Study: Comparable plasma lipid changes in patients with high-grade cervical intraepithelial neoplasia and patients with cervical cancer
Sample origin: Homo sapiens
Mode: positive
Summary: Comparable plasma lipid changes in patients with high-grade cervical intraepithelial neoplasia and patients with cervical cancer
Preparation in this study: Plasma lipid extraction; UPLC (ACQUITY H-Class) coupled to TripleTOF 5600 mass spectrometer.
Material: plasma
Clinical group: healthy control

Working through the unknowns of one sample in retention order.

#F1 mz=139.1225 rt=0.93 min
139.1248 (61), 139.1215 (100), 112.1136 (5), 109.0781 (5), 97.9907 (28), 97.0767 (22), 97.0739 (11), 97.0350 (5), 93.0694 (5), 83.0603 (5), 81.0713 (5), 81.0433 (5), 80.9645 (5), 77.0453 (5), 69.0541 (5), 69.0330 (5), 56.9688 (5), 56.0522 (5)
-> Neutral losses: C3H6 to 97.0767, C4H8 to 83.0603. Ion formula probably C8H15N2+.

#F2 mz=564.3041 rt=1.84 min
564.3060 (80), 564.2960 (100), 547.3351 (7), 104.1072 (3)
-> Ion formula probably C28H48NNaO7P+. This ion alone may not settle the call.

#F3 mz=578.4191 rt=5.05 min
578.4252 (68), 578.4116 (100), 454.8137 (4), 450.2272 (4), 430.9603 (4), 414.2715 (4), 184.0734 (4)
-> Likely the lipid LPC 22:1 (C30H60NO7P, [M+H]+). Estimated probability 0.73.

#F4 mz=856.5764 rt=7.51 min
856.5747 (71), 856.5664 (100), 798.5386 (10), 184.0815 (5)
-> Ion formula probably C44H83NNaO13+. This ion alone may not settle the call.

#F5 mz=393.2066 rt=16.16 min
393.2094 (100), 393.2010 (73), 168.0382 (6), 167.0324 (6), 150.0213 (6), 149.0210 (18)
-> C25H29O4+; most likely C25H28O4 as [M+H]+. No structure assigned.
